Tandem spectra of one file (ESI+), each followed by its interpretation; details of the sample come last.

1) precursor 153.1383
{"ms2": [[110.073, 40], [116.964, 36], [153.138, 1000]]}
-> Ion formula probably C9H17N2+. This scan alone may not settle the call. It comes off at 752 s.

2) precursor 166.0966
{"ms2": [[80.950, 41], [107.059, 54, "C6H7N2+ (loss of C2H5NO)"], [121.968, 32], [122.902, 37], [123.095, 36], [124.087, 449, "C6H10N3+ (loss of C2H2O)"], [125.092, 114], [148.087, 71, "C8H10N3+ (loss of H2O)"], [149.063, 49], [166.098, 1000, "C8H12N3O+ (precursor)"]]}
-> C8H12N3O+; most likely C8H11N3O as [M+H]+. No structure assigned. This scan alone may not settle the call. It comes off at 763 s.
Ranked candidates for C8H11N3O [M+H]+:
N-(4,6-dimethylpyrimidin-2-yl)acetamide, CC(=O)Nc1nc(C)cc(C)n1, p=0.31
N-(2,4-diaminophenyl)acetamide, CC(=O)Nc1ccc(N)cc1N, p=0.04
something else, p=0.65

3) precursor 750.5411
{"ms2": [[361.273, 417, "C23H37O3+"], [364.259, 200, "C18H39NO4P+"], [385.269, 272, "C18H42O6P+"], [390.274, 212, "C20H41NO4P+"], [606.551, 247], [609.523, 244, "C41H69O3+"], [747.511, 350], [747.556, 201], [748.524, 578], [750.541, 1000, "C43H77NO7P+ (precursor)"]]}
-> Ion formula C43H77NO7P+; adduct and structure open. Class: Glycerophospholipids. It comes off at 761 s.

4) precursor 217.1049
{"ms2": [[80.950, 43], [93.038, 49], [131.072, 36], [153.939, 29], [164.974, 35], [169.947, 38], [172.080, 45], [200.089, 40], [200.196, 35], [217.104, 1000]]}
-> Likely inorganic or metal-containing ion. This scan alone may not settle the call. It comes off at 742 s.

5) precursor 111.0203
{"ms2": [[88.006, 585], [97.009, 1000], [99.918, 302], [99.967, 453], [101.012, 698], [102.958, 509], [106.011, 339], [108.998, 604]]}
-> C2H8O3P+; most likely C2H7O3P as [M+H]+. No structure assigned. It comes off at 757 s.

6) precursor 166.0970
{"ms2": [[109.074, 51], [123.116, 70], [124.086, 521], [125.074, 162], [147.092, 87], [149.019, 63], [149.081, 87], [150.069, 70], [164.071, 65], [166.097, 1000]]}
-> Ion formula C8H12N3O+; adduct and structure open. This scan alone may not settle the call. It comes off at 742 s.

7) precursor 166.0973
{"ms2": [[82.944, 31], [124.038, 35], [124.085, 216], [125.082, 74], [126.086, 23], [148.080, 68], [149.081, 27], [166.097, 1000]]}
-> Ion formula probably C8H12N3O+. This scan alone may not settle the call. It comes off at 765 s.

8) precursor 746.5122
{"ms2": [[184.073, 1000, "C5H15NO4P+"], [361.272, 411, "C23H37O3+"], [385.275, 339], [390.274, 238, "C20H41NO4P+"], [602.525, 293, "C42H68NO+"], [605.548, 524], [609.521, 308, "C41H69O3+"], [703.466, 308, "C41H68O7P+ (loss of C2H5N)"], [744.557, 275], [746.507, 799, "C43H73NO7P+ (precursor)"]]}
-> Ion formula probably C43H73NO7P+. It comes off at 737 s.

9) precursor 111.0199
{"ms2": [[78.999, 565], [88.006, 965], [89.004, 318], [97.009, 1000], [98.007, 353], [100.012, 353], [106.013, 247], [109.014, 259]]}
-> Ion formula C2H8O3P+; adduct and structure open. This scan alone may not settle the call. Some main peaks are unassigned, so the spectrum may be mixed. It comes off at 751 s.

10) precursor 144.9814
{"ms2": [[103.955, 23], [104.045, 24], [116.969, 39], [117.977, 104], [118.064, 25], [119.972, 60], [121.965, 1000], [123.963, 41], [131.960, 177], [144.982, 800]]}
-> Likely inorganic or metal-containing ion. It comes off at 758 s.

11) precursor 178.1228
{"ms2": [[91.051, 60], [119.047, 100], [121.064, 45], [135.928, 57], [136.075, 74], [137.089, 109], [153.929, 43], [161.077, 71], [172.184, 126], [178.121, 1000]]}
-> C11H16NO+; most likely C11H15NO as [M+H]+. No structure assigned. It comes off at 752 s.

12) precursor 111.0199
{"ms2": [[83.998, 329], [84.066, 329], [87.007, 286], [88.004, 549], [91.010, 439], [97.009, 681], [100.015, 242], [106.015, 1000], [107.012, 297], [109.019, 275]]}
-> Ion formula C2H8O3P+; adduct and structure open. This scan alone may not settle the call. Some main peaks are unassigned, so the spectrum may be mixed. It comes off at 747 s.

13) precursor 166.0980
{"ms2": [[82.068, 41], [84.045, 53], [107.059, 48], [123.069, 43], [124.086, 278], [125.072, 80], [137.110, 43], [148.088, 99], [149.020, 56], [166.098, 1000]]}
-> Ion formula probably C8H12N3O+. It comes off at 749 s.

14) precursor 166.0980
{"ms2": [[81.042, 58], [107.063, 89], [124.086, 799, "C6H10N3+ (loss of C2H2O)"], [125.089, 110], [126.088, 52], [148.076, 43], [152.946, 32], [160.819, 93], [166.098, 1000, "C8H12N3O+ (precursor)"]]}
-> C8H12N3O+; most likely C8H11N3O as [M+H]+. No structure assigned. This scan alone may not settle the call. It comes off at 744 s.

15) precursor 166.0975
{"ms2": [[82.024, 28], [83.062, 49], [124.087, 295, "C6H10N3+ (loss of C2H2O)"], [125.077, 37], [125.091, 37], [126.129, 39], [137.071, 31, "C7H9N2O+ (loss of CH3N)"], [138.062, 39], [140.108, 54], [166.098, 1000, "C8H12N3O+ (precursor)"]]}
-> C8H12N3O+; most likely C8H11N3O as [M+H]+. No structure assigned. It comes off at 745 s.

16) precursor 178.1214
{"ms2": [[101.095, 49, "C6H13O+ (loss of C5H3N)"], [119.049, 168, "C8H7O+ (loss of C3H9N)"], [134.098, 58], [135.034, 75], [137.083, 68, "C8H11NO+•"], [149.108, 71], [162.092, 54, "C10H12NO+ (loss of CH4)"], [176.136, 49], [178.122, 1000, "C11H16NO+ (precursor)"]]}
-> Ion formula C11H16NO+; adduct and structure open. This scan alone may not settle the call. It comes off at 760 s.
Ranked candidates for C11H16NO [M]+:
trimethyl(phenacyl)azanium, C[N+](C)(C)CC(=O)c1ccccc1, p=0.16
[(E)-2-(4-hydroxyphenyl)ethenyl]-trimethylazanium, C[N+](C)(C)C=Cc1ccc(O)cc1, p=0.06
trimethyl-(4-methylbenzoyl)azanium, Cc1ccc(C(=O)[N+](C)(C)C)cc1, p=0.05
(2-formylphenyl)methyl-trimethylazanium, C[N+](C)(C)Cc1ccccc1C=O, p=0.04
something else, p=0.69

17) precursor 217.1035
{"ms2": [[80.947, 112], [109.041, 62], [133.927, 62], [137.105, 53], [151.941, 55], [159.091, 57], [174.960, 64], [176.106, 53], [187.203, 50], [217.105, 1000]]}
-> Likely inorganic or metal-containing ion. This scan alone may not settle the call. It comes off at 739 s.

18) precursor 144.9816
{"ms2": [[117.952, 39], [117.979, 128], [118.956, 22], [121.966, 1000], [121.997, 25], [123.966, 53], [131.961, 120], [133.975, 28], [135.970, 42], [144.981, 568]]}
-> Likely inorganic or metal-containing ion. It comes off at 756 s.

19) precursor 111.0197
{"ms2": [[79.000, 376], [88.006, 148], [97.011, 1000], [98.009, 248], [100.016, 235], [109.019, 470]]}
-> Ion formula C2H8O3P+; adduct and structure open. This scan alone may not settle the call. It comes off at 758 s.

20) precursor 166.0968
{"ms2": [[109.102, 42], [122.073, 72], [124.087, 583, "C6H10N3+ (loss of C2H2O)"], [125.076, 153], [125.985, 35], [126.100, 67], [127.009, 51], [149.044, 63], [166.098, 1000, "C8H12N3O+ (precursor)"]]}
-> Ion formula probably C8H12N3O+. It comes off at 737 s.

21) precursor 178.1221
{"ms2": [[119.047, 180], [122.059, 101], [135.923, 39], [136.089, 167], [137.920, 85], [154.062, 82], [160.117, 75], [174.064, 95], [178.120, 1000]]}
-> Neutral losses: C4H8 to 122.059, C3H9N to 119.047. No formula scored well. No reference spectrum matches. It comes off at 762 s.

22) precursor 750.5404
{"ms2": [[184.074, 523, "C12H10NO+"], [361.274, 334, "C23H37O3+"], [364.262, 191], [385.277, 217, "C28H35N+•"], [606.543, 244, "C38H72NO4+"], [609.524, 279, "C41H69O3+"], [613.482, 271], [747.518, 316], [748.523, 502], [750.540, 1000, "C43H77NO7P+ (precursor)"]]}
-> Ion formula probably C43H77NO7P+. It comes off at 772 s.

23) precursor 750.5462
{"ms2": [[184.075, 246, "C12H10NO+"], [361.273, 432, "C23H37O3+"], [385.273, 307], [390.276, 221], [606.554, 210], [609.526, 330, "C41H69O3+"], [709.376, 218], [747.514, 520], [748.528, 635], [750.542, 1000, "C43H77NO7P+ (precursor)"]]}
-> Ion formula C43H77NO7P+; adduct and structure open. Class: Glycerophospholipids. It comes off at 758 s.

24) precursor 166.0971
{"ms2": [[83.062, 66], [85.076, 59, "C4H9N2+ (loss of C4H3NO)"], [108.043, 48, "C6H6NO+ (loss of C2H6N2)"], [120.080, 37], [123.064, 55], [124.087, 453, "C6H10N3+ (loss of C2H2O)"], [125.087, 151], [151.012, 55], [158.149, 76], [166.098, 1000, "C8H12N3O+ (precursor)"]]}
-> C8H12N3O+; most likely C8H11N3O as [M+H]+. No structure assigned. This scan alone may not settle the call. It comes off at 747 s.
Ranked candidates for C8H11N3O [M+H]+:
N-(4,6-dimethylpyrimidin-2-yl)acetamide, CC(=O)Nc1nc(C)cc(C)n1, p=0.10
something else, p=0.90

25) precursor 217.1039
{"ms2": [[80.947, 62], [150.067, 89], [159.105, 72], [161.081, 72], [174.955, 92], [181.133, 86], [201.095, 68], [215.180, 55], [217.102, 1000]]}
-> Likely inorganic or metal-containing ion. This scan alone may not settle the call. It comes off at 743 s.

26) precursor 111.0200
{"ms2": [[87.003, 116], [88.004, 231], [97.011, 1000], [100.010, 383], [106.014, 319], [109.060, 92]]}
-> Ion formula probably C2H8O3P+. This scan alone may not settle the call. Some main peaks are unassigned, so the spectrum may be mixed. It comes off at 743 s.

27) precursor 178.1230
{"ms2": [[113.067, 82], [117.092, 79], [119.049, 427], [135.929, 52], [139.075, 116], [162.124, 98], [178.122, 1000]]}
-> Ion formula probably C11H16NO+. It comes off at 769 s.

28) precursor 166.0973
{"ms2": [[98.071, 35, "C4H8N3+ (loss of C4H4O)"], [123.092, 35, "C7H11N2+ (loss of HNCO)"], [124.087, 471, "C6H10N3+ (loss of C2H2O)"], [125.080, 30], [126.065, 52, "C5H8N3O+ (loss of C3H4)"], [139.104, 45], [149.065, 42], [154.976, 58], [166.096, 1000, "C8H12N3O+ (precursor)"]]}
-> C8H12N3O+; most likely C8H11N3O as [M+H]+. No structure assigned. It comes off at 741 s.

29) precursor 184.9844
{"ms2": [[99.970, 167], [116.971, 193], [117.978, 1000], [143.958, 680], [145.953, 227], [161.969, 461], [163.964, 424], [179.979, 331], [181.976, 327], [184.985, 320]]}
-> Likely inorganic or metal-containing ion. It comes off at 760 s.

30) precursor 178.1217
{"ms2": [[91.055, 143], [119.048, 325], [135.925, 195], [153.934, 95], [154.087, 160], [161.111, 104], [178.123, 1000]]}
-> Ion formula probably C11H16NO+. This scan alone may not settle the call. It comes off at 763 s.

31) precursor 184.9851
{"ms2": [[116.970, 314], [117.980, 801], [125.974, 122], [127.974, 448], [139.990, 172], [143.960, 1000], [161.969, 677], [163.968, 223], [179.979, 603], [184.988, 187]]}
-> Likely inorganic or metal-containing ion. It comes off at 759 s.

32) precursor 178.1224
{"ms2": [[119.056, 101], [135.087, 67], [136.089, 132, "C9H12O+•"], [151.098, 79, "C9H13NO+•"], [160.112, 53, "C11H14N+ (loss of H2O)"], [178.121, 1000, "C11H16NO+ (precursor)"]]}
-> C11H16NO+; most likely C11H15NO as [M+H]+. No structure assigned. It comes off at 749 s.
Ranked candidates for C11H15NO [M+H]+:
2-isocyano-4,4,6,6-tetramethylcyclohex-2-en-1-one, [C-]#[N+]C1=CC(C)(C)CC(C)(C)C1=O, p=0.06
4-phenylpiperidin-4-ol, OC1(c2ccccc2)CCNCC1, p=0.04
1-(1H-azepin-2-yl)cyclopentan-1-ol, OC1(C2=CC=CC=CN2)CCCC1, p=0.03
something else, p=0.87

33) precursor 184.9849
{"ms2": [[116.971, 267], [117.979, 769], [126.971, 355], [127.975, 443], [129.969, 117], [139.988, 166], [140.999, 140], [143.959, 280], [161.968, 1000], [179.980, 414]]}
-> Likely inorganic or metal-containing ion. It comes off at 757 s.

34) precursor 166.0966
{"ms2": [[84.080, 55, "C5H10N+ (loss of C3H2N2O)"], [85.077, 46, "C4H9N2+ (loss of C4H3NO)"], [118.142, 67], [124.046, 55], [124.087, 322, "C6H10N3+ (loss of C2H2O)"], [125.087, 51], [137.972, 51], [148.084, 72], [149.071, 104, "C8H9N2O+ (loss of NH3)"], [166.097, 1000, "C8H12N3O+ (precursor)"]]}
-> Ion formula probably C8H12N3O+. It comes off at 766 s.
Ranked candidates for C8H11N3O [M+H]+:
N-(2,4-diaminophenyl)acetamide, CC(=O)Nc1ccc(N)cc1N, p=0.12
CC(=O)Nc1cc(C)cc(N)n1 (in silico), p=0.04
something else, p=0.84

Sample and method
Species: Mus musculus
MS platform: Bruker impact HD (Q-TOF)
Study design: Maternal and fetal metabolites of pregnant mice at embryonic day 16.5 were profiled by LC-MS.
This injection: time: embryonic day 16.5
Data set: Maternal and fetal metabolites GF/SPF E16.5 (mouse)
